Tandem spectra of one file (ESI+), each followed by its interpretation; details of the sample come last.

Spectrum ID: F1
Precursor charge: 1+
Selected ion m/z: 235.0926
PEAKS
mz:102.0551 ab:999 C4H8NO2+ (*CCNCC(=O)O) | mz:160.0607 ab:354 C6H10NO4+ (*CCN(CC(=O)O)CC(=O)O) | mz:132.0657 ab:290 C5H10NO3+ loss of C3H5NO3 | mz:235.0928 ab:266 C8H15N2O6+ precursor | mz:56.0500 ab:238 C3H6N+ loss of C5H9NO6
mz:189.0872 ab:200 C7H13N2O4+ loss of CH2O2 | mz:217.0823 ab:128 C8H13N2O5+ loss of H2O | mz:114.0552 ab:38 | mz:88.0395 ab:32 | mz:143.0818 ab:32
mz:86.0604 ab:24 | mz:74.0604 ab:23 | mz:171.0767 ab:20
-> Likely Ethylenediaminetriacetic acid, O=C(O)CNCCN(CC(=O)O)CC(=O)O (C8H14N2O6, [M+H]+). (p = 0.71). It comes off at 0.6 min.
Possible structures for C8H14N2O6 [M+H]+ (probability): 71% Ethylenediaminetriacetic acid, O=C(O)CNCCN(CC(=O)O)CC(=O)O | 29% none of these

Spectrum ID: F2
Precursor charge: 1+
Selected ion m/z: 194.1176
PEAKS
mz:194.1178 ab:999 C11H16NO2+ precursor | mz:135.0442 ab:544 C8H7O2+ loss of C3H9N | mz:58.0657 ab:168 C3H8N+ loss of C8H8O2 | mz:174.0127 ab:108 | mz:138.0206 ab:80
mz:188.9245 ab:55 | mz:129.0150 ab:32 | mz:102.0277 ab:25 | mz:170.9141 ab:23 | mz:107.0488 ab:16
mz:173.0147 ab:16 | mz:133.0278 ab:15 | mz:121.8945 ab:13
-> Ion C11H16NO2+, likely [M]+ of C11H16NO2; structure open. (p = 0.78). It comes off at 0.7 min.
Possible structures for C11H16NO2 [M]+ (probability): 48% (4-carboxyphenyl)methyl-trimethylazanium, C[N+](C)(C)Cc1ccc(C(=O)O)cc1 | 3% (3-carboxyphenyl)methyl-trimethylazanium, C[N+](C)(C)Cc1cccc(C(=O)O)c1 | 49% none of these

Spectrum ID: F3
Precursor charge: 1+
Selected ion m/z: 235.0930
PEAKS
mz:102.0551 ab:999 C4H8NO2+ (*CCNCC(=O)O) | mz:160.0606 ab:370 C6H10NO4+ (*CCN(CC(=O)O)CC(=O)O) | mz:132.0661 ab:283 C5H10NO3+ loss of C3H5NO3 | mz:235.0925 ab:279 C8H15N2O6+ precursor | mz:56.0500 ab:246 C3H6N+ loss of C5H9NO6
mz:217.0825 ab:157 C8H13N2O5+ loss of H2O | mz:189.0877 ab:136 C7H13N2O4+ loss of CH2O2 | mz:211.9411 ab:77 | mz:113.9634 ab:50 | mz:196.7783 ab:49
mz:74.0609 ab:47 C3H8NO+ loss of C5H7NO5 | mz:99.0863 ab:45 | mz:66.9672 ab:41
-> Likely Ethylenediaminetriacetic acid, O=C(O)CNCCN(CC(=O)O)CC(=O)O (C8H14N2O6, [M+H]+). Likely class: Carboxylic acids and derivatives. (p = 0.70). It comes off at 1.4 min.
Possible structures for C8H14N2O6 [M+H]+ (probability): 70% Ethylenediaminetriacetic acid, O=C(O)CNCCN(CC(=O)O)CC(=O)O | 30% none of these

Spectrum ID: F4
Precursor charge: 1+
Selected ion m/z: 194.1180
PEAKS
mz:194.1178 ab:999 C11H16NO2+ precursor | mz:135.0442 ab:545 C8H7O2+ loss of C3H9N | mz:58.0657 ab:191 C3H8N+ loss of C8H8O2 | mz:107.0494 ab:37 C7H7O+ loss of C4H9NO | mz:174.0125 ab:17
mz:188.9247 ab:14 | mz:84.0029 ab:13
-> [M]+ of C11H16NO2; best candidate, uncertain: (4-carboxyphenyl)methyl-trimethylazanium, C[N+](C)(C)Cc1ccc(C(=O)O)cc1. (p = 0.58). It comes off at 1.7 min.
Possible structures for C11H16NO2 [M]+ (probability): 58% (4-carboxyphenyl)methyl-trimethylazanium, C[N+](C)(C)Cc1ccc(C(=O)O)cc1 | 6% (3-carboxyphenyl)methyl-trimethylazanium, C[N+](C)(C)Cc1cccc(C(=O)O)c1 | 36% none of these

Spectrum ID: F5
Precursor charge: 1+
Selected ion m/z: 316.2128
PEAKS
mz:102.0915 ab:999 C5H12NO+ | mz:316.2111 ab:334 C16H30NO5+ precursor | mz:123.1169 ab:245 C9H15+ loss of C7H15NO5 | mz:81.0703 ab:74 C6H9+ | mz:83.9600 ab:57
mz:68.0016 ab:51 | mz:191.1810 ab:49 | mz:199.7652 ab:46 | mz:66.0775 ab:39
-> Ion C16H30NO5+, likely [M+H]+ of C16H29NO5; structure open. Likely class: Fatty Acyls. (p = 0.88). It comes off at 1.8 min.
Possible structures for C16H29NO5 [M+H]+ (probability): 11% COC(=O)CCC(=O)OCCN1C(C)(C)CC(O)CC1(C)C | 3% CC1(C)CC(OC(=O)CCCC(=O)O)CC(C)(C)N1CCO (in silico) | 3% COC(=O)CCC(=O)OC1CC(C)(C)N(CCO)C(C)(C)C1 (in silico) | 83% none of these

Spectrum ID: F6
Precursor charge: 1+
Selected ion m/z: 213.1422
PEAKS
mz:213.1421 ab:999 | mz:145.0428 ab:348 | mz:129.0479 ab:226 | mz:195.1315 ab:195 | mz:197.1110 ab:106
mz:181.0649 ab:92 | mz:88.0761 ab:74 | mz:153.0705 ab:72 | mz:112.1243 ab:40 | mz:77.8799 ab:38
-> Neutral losses: H2O to 195.1315. It comes off at 2.1 min.

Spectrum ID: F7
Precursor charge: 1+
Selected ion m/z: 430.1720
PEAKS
mz:191.1069 ab:999 C12H15O2+ | mz:219.1021 ab:398 C13H15O3+ | mz:173.0965 ab:101 C12H13O+ | mz:254.1393 ab:89 C13H20NO4+ loss of C6H8O6 | mz:163.0757 ab:85 C10H11O2+
mz:141.0185 ab:74 C6H5O4+ | mz:145.1011 ab:66 C11H13+ | mz:159.0288 ab:42 C6H7O5+ | mz:274.2647 ab:32 | mz:426.9822 ab:32
mz:270.2663 ab:30 | mz:258.1761 ab:28 | mz:182.0385 ab:27
-> [M+NH4]+ of C19H24O10; a weak lead is CC(Cc1ccc(C(C)C(=O)OC2OC(C(=O)O)C(O)C(O)C2O)cc1)C(=O)O or something close to it. (p = 0.50). It comes off at 2.1 min.
Possible structures for C19H24O10 [M+NH4]+ (probability): 35% CC(Cc1ccc(C(C)C(=O)OC2OC(C(=O)O)C(O)C(O)C2O)cc1)C(=O)O | 4% CC(Cc1ccc(C(C)C(=O)O)cc1)C(=O)OC1OC(C(=O)O)C(O)C(O)C1O (in silico) | 61% none of these

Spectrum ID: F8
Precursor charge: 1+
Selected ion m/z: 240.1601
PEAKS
mz:205.1228 ab:999 C13H17O2+ loss of H2O + NH3 | mz:163.0756 ab:612 C10H11O2+ (*Cc1ccc(C(C)C(=O)O)cc1) | mz:159.1172 ab:377 C12H15+ loss of CH7NO3 | mz:222.1506 ab:82 | mz:107.0494 ab:68 C7H7O+ loss of C6H15NO2
mz:240.1606 ab:61 C13H22NO3+ precursor | mz:177.0923 ab:59 C11H13O2+ loss of C2H9NO | mz:117.0700 ab:46 C9H9+ loss of C4H13NO3 | mz:147.0808 ab:43 C10H11O+ loss of C3H11NO2 | mz:163.9950 ab:35
mz:209.1907 ab:32 | mz:96.8890 ab:31 | mz:198.1200 ab:31
-> Likely 2-Hydroxyibuprofen, CC(C(=O)O)c1ccc(CC(C)(C)O)cc1 (C13H18O3, [M+NH4]+). (p = 0.81). It comes off at 2.4 min.
Possible structures for C13H18O3 [M+NH4]+ (probability): 81% 2-Hydroxyibuprofen, CC(C(=O)O)c1ccc(CC(C)(C)O)cc1 | 19% none of these

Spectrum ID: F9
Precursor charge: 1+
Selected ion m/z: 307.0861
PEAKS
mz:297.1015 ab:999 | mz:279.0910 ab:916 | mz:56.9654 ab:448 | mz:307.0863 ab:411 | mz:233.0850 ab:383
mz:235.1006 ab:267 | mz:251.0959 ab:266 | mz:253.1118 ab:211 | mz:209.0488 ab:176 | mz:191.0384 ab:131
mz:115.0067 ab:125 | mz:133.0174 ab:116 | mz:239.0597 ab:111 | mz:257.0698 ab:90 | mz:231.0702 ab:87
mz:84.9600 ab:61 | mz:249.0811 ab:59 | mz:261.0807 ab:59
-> Reads as calcium adduct ion (CaC14H19O5+). (p = 0.90). It comes off at 2.4 min.

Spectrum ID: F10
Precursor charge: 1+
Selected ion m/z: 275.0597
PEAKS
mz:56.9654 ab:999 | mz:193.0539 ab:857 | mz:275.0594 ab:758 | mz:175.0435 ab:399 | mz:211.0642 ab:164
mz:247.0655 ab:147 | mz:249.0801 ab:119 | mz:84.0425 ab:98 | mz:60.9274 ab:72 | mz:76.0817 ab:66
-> Reads as calcium adduct ion (CaC13H15O4+). (p = 0.83). It comes off at 2.4 min.

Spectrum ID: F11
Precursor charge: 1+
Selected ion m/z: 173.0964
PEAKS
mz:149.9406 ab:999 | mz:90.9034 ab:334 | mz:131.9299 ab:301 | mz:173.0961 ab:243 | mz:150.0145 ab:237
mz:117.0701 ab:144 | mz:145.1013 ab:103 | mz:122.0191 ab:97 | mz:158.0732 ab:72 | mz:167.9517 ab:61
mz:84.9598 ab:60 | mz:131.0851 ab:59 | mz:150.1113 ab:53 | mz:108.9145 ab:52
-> The ion is C12H13O+. May be an in-source fragment. Much of the strong signal is not assigned to this ion. It comes off at 2.5 min.

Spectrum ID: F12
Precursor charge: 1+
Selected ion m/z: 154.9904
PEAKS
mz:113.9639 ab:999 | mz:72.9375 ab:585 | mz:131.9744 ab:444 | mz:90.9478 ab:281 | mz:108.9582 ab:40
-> Reads as inorganic or metal-containing ion. (p = 0.80). It comes off at 2.5 min.

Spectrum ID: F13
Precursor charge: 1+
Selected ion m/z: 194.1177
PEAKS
mz:194.1179 ab:999 C11H16NO2+ precursor | mz:135.0443 ab:563 C8H7O2+ loss of C3H9N | mz:58.0657 ab:179 C3H8N+ loss of C8H8O2 | mz:107.0492 ab:41 C7H7O+ loss of C4H9NO | mz:58.9611 ab:14
mz:81.9484 ab:14 | mz:128.9647 ab:13 | mz:58.0207 ab:13 | mz:87.9633 ab:13 | mz:84.0269 ab:12
mz:59.0735 ab:12
-> [M]+ of C11H16NO2; best candidate, uncertain: (4-carboxyphenyl)methyl-trimethylazanium, C[N+](C)(C)Cc1ccc(C(=O)O)cc1. (p = 0.57). It comes off at 3.0 min.
Possible structures for C11H16NO2 [M]+ (probability): 57% (4-carboxyphenyl)methyl-trimethylazanium, C[N+](C)(C)Cc1ccc(C(=O)O)cc1 | 6% (3-carboxyphenyl)methyl-trimethylazanium, C[N+](C)(C)Cc1cccc(C(=O)O)c1 | 37% none of these

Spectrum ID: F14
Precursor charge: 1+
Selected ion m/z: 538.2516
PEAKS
mz:538.2521 ab:999 C30H34F2N3O4+ precursor | mz:520.2424 ab:216 C30H32F2N3O3+ loss of H2O | mz:502.2315 ab:119 C30H30F2N3O2+ loss of 2 H2O | mz:370.6914 ab:20 | mz:73.9528 ab:17
-> Tentative composition C30H34F2N3O4+. (p = 0.64). It comes off at 3.2 min.
Possible structures for C30H33F2N3O4 [M+H]+ (probability): 22% CC(C)(O)c1ccc(CN2CCC(c3ccc4ncc(C5CCC(=O)NC5=O)cc4c3F)C(C)(O)C2)cc1F | 4% Cc1cccc(C(F)F)c1Oc1ccc(C(C)(C)O)cc1-c1cn(C)c(=O)c2[nH]c(C(=O)NC(C)(C)C)cc12 | 74% none of these

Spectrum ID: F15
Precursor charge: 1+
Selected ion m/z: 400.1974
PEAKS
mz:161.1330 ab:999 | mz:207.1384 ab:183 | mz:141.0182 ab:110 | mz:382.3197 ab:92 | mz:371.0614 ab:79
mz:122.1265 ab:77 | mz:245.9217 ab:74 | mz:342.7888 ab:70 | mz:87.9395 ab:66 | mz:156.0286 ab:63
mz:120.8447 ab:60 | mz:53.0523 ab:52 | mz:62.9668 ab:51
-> Small ions: 161.1330 C12H17+. Candidate ion formulas, none certain: C19H30NO8+ (40% of fragment height). It comes off at 3.2 min.

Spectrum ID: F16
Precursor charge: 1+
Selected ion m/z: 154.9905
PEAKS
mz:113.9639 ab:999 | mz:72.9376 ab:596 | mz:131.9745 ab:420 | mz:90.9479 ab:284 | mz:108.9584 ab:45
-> Reads as inorganic or metal-containing ion. (p = 0.80). It comes off at 3.3 min.

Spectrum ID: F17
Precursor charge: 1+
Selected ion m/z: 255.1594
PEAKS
mz:195.1383 ab:999 C12H19O2+ loss of C2H4O2 | mz:109.1014 ab:181 C8H13+ loss of C6H10O4 | mz:139.0756 ab:151 C8H11O2+ loss of C6H12O2 | mz:151.1486 ab:139 C11H19+ loss of C3H4O4 | mz:149.1327 ab:137 C11H17+ loss of C3H6O4
mz:57.0705 ab:127 C4H9+ loss of C10H14O4 | mz:84.9599 ab:111 | mz:107.0852 ab:81 C8H11+ loss of C6H12O4 | mz:137.0967 ab:80 C9H13O+ loss of C5H10O3 | mz:95.0859 ab:74 C7H11+ loss of C7H12O4
mz:232.9299 ab:72 | mz:255.1600 ab:71 C14H23O4+ precursor | mz:167.1432 ab:59 C11H19O+ loss of C3H4O3 | mz:125.0961 ab:53 C8H13O+ loss of C6H10O3 | mz:191.1433 ab:53 C13H19O+ loss of CH2O2 + H2O
mz:193.1585 ab:52 C13H21O+ loss of CH2O3 | mz:250.9412 ab:48 | mz:113.9190 ab:48
-> Ion C14H23O4+, likely [M+H]+ of C14H22O4; structure open. (p = 0.89). It comes off at 3.4 min.

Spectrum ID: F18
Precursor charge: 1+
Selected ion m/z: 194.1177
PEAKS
mz:194.1179 ab:999 C11H16NO2+ precursor | mz:135.0443 ab:599 C8H7O2+ loss of C3H9N | mz:58.0658 ab:221 C3H8N+ loss of C8H8O2 | mz:107.0491 ab:37 C7H7O+ loss of C4H9NO | mz:58.9609 ab:26
mz:188.9247 ab:20 | mz:154.8239 ab:15 | mz:174.0128 ab:13
-> [M]+ of C11H16NO2; best candidate, uncertain: (4-carboxyphenyl)methyl-trimethylazanium, C[N+](C)(C)Cc1ccc(C(=O)O)cc1. (p = 0.58). It comes off at 3.5 min.
Possible structures for C11H16NO2 [M]+ (probability): 58% (4-carboxyphenyl)methyl-trimethylazanium, C[N+](C)(C)Cc1ccc(C(=O)O)cc1 | 6% (3-carboxyphenyl)methyl-trimethylazanium, C[N+](C)(C)Cc1cccc(C(=O)O)c1 | 36% none of these

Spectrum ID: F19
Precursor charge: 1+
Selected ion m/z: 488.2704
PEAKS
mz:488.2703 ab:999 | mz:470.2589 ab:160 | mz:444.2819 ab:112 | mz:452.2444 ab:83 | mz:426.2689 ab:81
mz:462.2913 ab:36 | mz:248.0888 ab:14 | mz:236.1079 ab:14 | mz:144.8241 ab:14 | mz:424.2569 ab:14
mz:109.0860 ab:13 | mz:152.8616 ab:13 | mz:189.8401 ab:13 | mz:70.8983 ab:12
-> Neutral losses: H2O to 470.2589, CO2 to 444.2819. It comes off at 3.7 min.

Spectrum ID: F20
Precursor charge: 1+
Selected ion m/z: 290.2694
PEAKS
mz:290.2696 ab:999 C16H36NO3+ precursor | mz:242.2484 ab:498 C15H32NO+ loss of CH4O2 | mz:74.0605 ab:106 C3H8NO+ | mz:270.7334 ab:76 | mz:228.2009 ab:75
mz:71.0618 ab:67 | mz:84.9975 ab:63 | mz:65.9931 ab:58 | mz:59.9214 ab:55
-> Ion C16H36NO3+, likely [M+H]+ of C16H35NO3; structure open. (p = 0.79). It comes off at 3.8 min.
Possible structures for C16H32O3 [M+NH4]+ (probability): 13% 16-hydroxypalmitic acid, O=C(O)CCCCCCCCCCCCCCCO | 87% none of these

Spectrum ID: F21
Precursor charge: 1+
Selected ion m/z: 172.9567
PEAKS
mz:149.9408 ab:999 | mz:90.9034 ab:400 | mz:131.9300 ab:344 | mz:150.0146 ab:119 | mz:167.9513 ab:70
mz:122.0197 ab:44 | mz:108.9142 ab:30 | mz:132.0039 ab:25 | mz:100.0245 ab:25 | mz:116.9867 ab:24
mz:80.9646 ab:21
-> Reads as inorganic or metal-containing ion. (p = 0.80). It comes off at 3.9 min.

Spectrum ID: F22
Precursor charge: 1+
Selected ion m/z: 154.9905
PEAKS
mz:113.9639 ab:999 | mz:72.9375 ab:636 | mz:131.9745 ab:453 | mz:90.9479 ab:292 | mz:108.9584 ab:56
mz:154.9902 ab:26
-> Reads as inorganic or metal-containing ion. (p = 0.80). It comes off at 4.2 min.

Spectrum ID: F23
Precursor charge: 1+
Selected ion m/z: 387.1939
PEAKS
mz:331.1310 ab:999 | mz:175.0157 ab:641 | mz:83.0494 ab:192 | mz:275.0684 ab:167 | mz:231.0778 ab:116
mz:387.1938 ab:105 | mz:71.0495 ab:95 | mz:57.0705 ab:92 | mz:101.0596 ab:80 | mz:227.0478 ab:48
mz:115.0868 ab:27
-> Tentative composition C21H27N2O5+. It comes off at 4.3 min.

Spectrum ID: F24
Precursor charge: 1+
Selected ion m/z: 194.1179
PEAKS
mz:194.1179 ab:999 C11H16NO2+ precursor | mz:135.0443 ab:659 C8H7O2+ loss of C3H9N | mz:58.0657 ab:189 C3H8N+ loss of C8H8O2 | mz:188.9246 ab:32 | mz:107.0491 ab:31 C7H7O+ loss of C4H9NO
mz:58.9609 ab:29 | mz:170.9145 ab:26 | mz:189.1187 ab:16 | mz:111.9688 ab:15 | mz:84.9599 ab:13
-> [M]+ of C11H16NO2; best candidate, uncertain: (4-carboxyphenyl)methyl-trimethylazanium, C[N+](C)(C)Cc1ccc(C(=O)O)cc1. (p = 0.58). It comes off at 4.3 min.
Possible structures for C11H16NO2 [M]+ (probability): 58% (4-carboxyphenyl)methyl-trimethylazanium, C[N+](C)(C)Cc1ccc(C(=O)O)cc1 | 6% (3-carboxyphenyl)methyl-trimethylazanium, C[N+](C)(C)Cc1cccc(C(=O)O)c1 | 36% none of these

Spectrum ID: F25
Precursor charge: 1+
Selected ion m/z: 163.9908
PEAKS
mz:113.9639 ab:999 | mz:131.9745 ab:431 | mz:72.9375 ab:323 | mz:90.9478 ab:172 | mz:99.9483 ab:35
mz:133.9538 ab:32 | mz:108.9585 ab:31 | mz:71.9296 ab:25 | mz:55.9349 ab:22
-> Reads as inorganic or metal-containing ion. (p = 0.80). It comes off at 4.4 min.

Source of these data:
Species: Homo sapiens
MS platform: Q Exactive
Study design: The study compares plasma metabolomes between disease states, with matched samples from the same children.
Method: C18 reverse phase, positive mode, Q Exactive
Material: blood plasma
Extract: methanol-water 4:1
Clinical group: Kawasaki disease, acute illness
Title: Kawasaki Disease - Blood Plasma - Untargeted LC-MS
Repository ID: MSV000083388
